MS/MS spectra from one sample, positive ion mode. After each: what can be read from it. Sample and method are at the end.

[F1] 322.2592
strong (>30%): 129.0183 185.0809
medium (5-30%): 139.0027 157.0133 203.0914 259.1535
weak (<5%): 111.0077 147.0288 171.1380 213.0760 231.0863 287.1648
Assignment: Best ion formula, uncertain: C16H36NO5+. A better scan would help confirm this. Retention 529 s.

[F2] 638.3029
strong (>30%): 155.0705 [C8H11O3+]
medium (5-30%): 87.0442 [C4H7O2+] 173.0811 [C8H13O4+] 191.0916 [C8H15O5+] 241.1074 [C12H17O5+] 259.1180 [C12H19O6+] 277.1287 [C12H21O7+] 345.1549 [C16H25O8+]
weak (<5%): 105.0548 [C4H9O3+] 327.1429 363.1656 [C16H27O9+] 431.1918 449.2025
Assignment: Likely CC(O)CC(=O)OC(C)CC(=O)OC(C)CC(=O)OC(C)CC(=O)OC(C)CC(=O)OC(C)CC(=O)OC(C)CC(=O)O (C28H44O15, [M+NH4]+). Class: Carboxylic acids and derivatives. Retention 536 s.
Ranked candidates for C28H44O15 [M+NH4]+: CC(O)CC(=O)OC(C)CC(=O)OC(C)CC(=O)OC(C)CC(=O)OC(C)CC(=O)OC(C)CC(=O)OC(C)CC(=O)O, p=0.75 | not listed, p=0.25

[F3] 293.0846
strong (>30%): 156.9957 [C6H5O3S+] 293.0847 [C15H17O4S+ (precursor)]
medium (5-30%): 109.0286 [C6H5O2+] 111.0442 [C6H7O2+] 121.0398 251.0377 [C12H11O4S+ loss of C3H6] 275.1646 275.2008
weak (<5%): 81.0701 95.0857 [C7H11+] 107.0857 [C8H11+] 119.0857 [C9H11+] 121.1013 123.0806 145.1015 [C11H13+] 159.1172 229.1590 247.1700
Assignment: Tentatively 4-((4-Isopropoxyphenyl)sulfonyl)phenol, CC(C)Oc1ccc(S(=O)(=O)c2ccc(O)cc2)cc1 (C15H16O4S, [M+H]+). Class: Benzene and substituted derivatives. Retention 540 s.
Ranked candidates for C15H16O4S [M+H]+: 4-((4-Isopropoxyphenyl)sulfonyl)phenol, CC(C)Oc1ccc(S(=O)(=O)c2ccc(O)cc2)cc1, p=0.52 | not listed, p=0.48

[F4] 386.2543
strong (>30%): 87.0442 [C4H7O2+] 121.0649 [C8H9O+] 177.1276 [C12H17O+ (*Cc1cc(C)c(O)c(C(C)(C)C)c1)] 207.1018 [C12H15O3+]
medium (5-30%): 163.0755 [C10H11O2+] 263.1645 313.1649 [C16H25O6+ (*c1cc(CCC(=O)OCCOCCOCCO)cc(C)c1O)]
weak (<5%): 89.0598 133.0860 161.0961 219.1381 356.2587
Assignment: Likely Cc1cc(CCC(=O)OCCOCCOCCO)cc(C(C)(C)C)c1O (C20H32O6, [M+NH4]+). Class: Benzene and substituted derivatives. Retention 536 s.
Ranked candidates for C20H32O6 [M+NH4]+: Cc1cc(CCC(=O)OCCOCCOCCO)cc(C(C)(C)C)c1O, p=0.80 | not listed, p=0.20

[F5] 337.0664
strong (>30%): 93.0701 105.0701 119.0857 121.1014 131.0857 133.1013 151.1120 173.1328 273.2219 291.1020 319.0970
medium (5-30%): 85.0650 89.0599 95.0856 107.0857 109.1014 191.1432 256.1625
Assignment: Fragments with one fitting formula: 133.1013 C10H13+, 131.0857 C10H11+, 121.1014 C9H13+, 119.0857 C9H11+, 109.1014 C8H13+, 107.0857 C8H11+, 105.0701 C8H9+, 95.0856 C7H11+, 93.0701 C7H9+, 89.0599 C4H9O2+, 85.0650 C5H9O+. Commonly read as 89.0599 (polyethylene glycol unit), though other structures fit. Retention 537 s.

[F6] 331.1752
strong (>30%): 111.0442 [C6H7O2+] 155.0341 [C7H7O4+] 157.0136 [C6H5O5+] 157.0499 [C7H9O4+] 183.0291 201.0396 [C8H9O6+] 229.1345 257.1043 313.1642 [C16H25O6+ loss of H2O]
medium (5-30%): 95.0846 107.0857 [C8H11+] 121.1013 [C9H13+] 139.0028 213.1130 [C11H17O4+] 257.1301 271.1463 277.2170 303.1708
Assignment: Ion C16H27O7+, likely [M+H]+ of C16H26O7; structure open. Retention 527 s.

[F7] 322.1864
strong (>30%): 129.0183 [C5H5O4+] 185.0810
medium (5-30%): 157.0134 [C6H5O5+] 203.0915 [C9H15O5+] 259.1533
weak (<5%): 111.0078 [C5H3O3+] 139.0027 147.0289 171.1380 213.0759 231.0864 287.1648 305.1714
Assignment: [M+NH4]+ of C14H24O7; a weak lead is 1,3-Dibutyl citrate, CCCCOC(=O)CC(O)(CC(=O)OCCCC)C(=O)O or something close to it. Class: Carboxylic acids and derivatives. Retention 529 s.
Ranked candidates for C14H24O7 [M+NH4]+: 1,3-Dibutyl citrate, CCCCOC(=O)CC(O)(CC(=O)OCCCC)C(=O)O, p=0.28 | 5-butoxy-3-butoxycarbonyl-3-hydroxy-5-oxopentanoic acid, CCCCOC(=O)CC(O)(CC(=O)O)C(=O)OCCCC, p=0.09 | not listed, p=0.63

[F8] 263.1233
strong (>30%): 81.0702 [C6H9+] 93.0701 [C7H9+] 95.0857 [C7H11+] 107.0857 [C8H11+] 109.1014 [C8H13+] 117.0370 [C5H9OS+] 121.1013 [C9H13+] 177.1640 [C13H21+ loss of H3ClOS] 227.1466 [C13H23OS+ loss of HCl] 263.1237 [C13H24ClOS+ (precursor)]
medium (5-30%): 77.0059 [C2H5OS+] 79.0546 [C6H7+] 103.0213 [C4H7OS+] 121.0286 135.1170 [C10H15+] 137.1327 [C10H17+] 143.0625 [C8H12Cl+] 245.1543
Assignment: Best ion formula, uncertain: C13H24ClOS+. Retention 534 s.

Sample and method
Source given for the study: environmental samples
MS platform: Q Exactive
Study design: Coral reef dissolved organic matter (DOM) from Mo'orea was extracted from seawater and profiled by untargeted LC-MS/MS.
Setting: coral reef, Mo'orea
Material: seawater DOM (PPL extract)
Method: Q Exactive LC-MS/MS, PPL extract
Title: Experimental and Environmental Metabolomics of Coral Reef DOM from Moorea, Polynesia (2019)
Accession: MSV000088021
